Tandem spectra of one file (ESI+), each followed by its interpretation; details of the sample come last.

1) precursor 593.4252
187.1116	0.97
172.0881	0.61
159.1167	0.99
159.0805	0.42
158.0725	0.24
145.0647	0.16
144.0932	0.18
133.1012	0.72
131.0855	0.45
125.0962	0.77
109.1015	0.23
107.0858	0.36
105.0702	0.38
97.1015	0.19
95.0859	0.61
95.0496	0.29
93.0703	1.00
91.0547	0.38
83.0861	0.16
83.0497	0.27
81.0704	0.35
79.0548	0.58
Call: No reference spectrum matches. Ranked ion formulas (unconfirmed): C31H61O10+ (score 0.52, explains 100%). The first would be C31H60O10 as [M+H]+. Small ions: 159.1167 C12H15+, 125.0962 C8H13O+, 93.0703 C7H9+. RT = 10.8 min

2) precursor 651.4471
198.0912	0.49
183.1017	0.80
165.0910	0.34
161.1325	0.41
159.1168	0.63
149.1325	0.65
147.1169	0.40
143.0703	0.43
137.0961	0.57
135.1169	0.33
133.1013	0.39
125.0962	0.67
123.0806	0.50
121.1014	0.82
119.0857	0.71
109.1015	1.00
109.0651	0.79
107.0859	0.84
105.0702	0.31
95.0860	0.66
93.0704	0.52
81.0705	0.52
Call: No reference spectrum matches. Ranked ion formulas (unconfirmed): C37H63O9+ (score 0.78, explains 95%). The first would be C37H62O9 as [M+H]+. Small ions: 121.1014 C9H13+, 109.1015 C8H13+, 107.0859 C8H11+. RT = 10.9 min

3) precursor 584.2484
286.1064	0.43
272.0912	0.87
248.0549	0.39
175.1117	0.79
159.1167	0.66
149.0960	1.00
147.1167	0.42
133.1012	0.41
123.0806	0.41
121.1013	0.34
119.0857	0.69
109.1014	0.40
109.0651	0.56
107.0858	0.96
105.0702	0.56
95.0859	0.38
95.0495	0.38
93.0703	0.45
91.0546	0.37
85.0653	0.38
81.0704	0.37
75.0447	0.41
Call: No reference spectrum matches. Ranked ion formulas (unconfirmed): C23H42N3O12S+ (score 0.57, explains 100%). Small ions: 149.0960 C10H13O+, 119.0857 C9H11+, 107.0858 C8H11+. RT = 10.6 min

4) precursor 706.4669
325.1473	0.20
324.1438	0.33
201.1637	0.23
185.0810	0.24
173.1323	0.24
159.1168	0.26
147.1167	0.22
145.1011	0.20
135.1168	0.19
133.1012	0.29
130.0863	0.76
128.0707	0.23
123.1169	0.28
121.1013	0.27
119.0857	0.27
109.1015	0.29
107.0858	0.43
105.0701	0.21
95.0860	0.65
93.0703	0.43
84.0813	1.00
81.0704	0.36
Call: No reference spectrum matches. Ranked ion formulas (unconfirmed): C43H64NO7+ (score 0.47, explains 100%). Small ions: 130.0863 C6H12NO2+, 95.0860 C7H11+, 84.0813 C5H10N+. Often a marker: 84.0813 (lysine or pipecolate immonium); isomers are possible. RT = 10.9 min

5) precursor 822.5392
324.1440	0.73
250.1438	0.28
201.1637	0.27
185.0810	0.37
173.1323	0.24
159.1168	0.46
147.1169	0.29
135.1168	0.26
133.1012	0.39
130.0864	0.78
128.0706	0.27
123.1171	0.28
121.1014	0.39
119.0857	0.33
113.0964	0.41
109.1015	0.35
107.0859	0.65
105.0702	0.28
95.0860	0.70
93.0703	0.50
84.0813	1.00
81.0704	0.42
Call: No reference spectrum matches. No formula scored well. Small ions: 130.0864 C6H12NO2+, 95.0860 C7H11+, 84.0813 C5H10N+. Often a marker: 84.0813 (lysine or pipecolate immonium); isomers are possible. RT = 10.9 min

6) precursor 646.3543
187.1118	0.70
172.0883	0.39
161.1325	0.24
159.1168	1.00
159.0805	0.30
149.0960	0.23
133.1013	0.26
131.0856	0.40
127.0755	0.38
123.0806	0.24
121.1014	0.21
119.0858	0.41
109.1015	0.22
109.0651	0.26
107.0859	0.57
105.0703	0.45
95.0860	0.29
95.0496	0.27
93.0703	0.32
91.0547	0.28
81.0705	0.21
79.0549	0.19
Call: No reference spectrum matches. Ranked ion formulas (unconfirmed): C30H52N3O12+ (score 0.12, explains 100%). Small ions: 159.1168 C12H15+, 107.0859 C8H11+, 105.0703 C8H9+. RT = 10.7 min

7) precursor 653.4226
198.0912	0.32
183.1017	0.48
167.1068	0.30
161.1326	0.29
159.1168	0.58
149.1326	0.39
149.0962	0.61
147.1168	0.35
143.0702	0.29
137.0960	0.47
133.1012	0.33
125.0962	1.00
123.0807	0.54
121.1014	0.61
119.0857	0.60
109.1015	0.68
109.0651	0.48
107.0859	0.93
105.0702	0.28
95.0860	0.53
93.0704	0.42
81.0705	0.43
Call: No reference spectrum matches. No formula scored well. Small ions: 125.0962 C8H13O+, 109.1015 C8H13+, 107.0859 C8H11+. RT = 11.0 min

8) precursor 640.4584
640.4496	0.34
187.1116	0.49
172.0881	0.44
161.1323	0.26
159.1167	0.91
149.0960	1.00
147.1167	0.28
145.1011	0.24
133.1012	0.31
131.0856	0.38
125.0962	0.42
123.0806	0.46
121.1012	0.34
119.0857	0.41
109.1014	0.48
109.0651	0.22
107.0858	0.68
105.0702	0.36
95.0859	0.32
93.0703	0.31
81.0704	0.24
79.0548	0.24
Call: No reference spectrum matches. Ranked ion formulas (unconfirmed): C39H62NO6+ (score 0.59, explains 100%). The first would be C39H61NO6 as [M+H]+. Small ions: 159.1167 C12H15+, 149.0960 C10H13O+, 107.0858 C8H11+. RT = 10.7 min

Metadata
Organism: Streptomyces sp. 11-1-2
Mass spectrometer: Q Exactive
Run details: time: 14 days; strain: 11-1-2; genotype: wild type; medium: yeast extract-malt extract-starch agar; material: agar culture ethyl acetate extract
Data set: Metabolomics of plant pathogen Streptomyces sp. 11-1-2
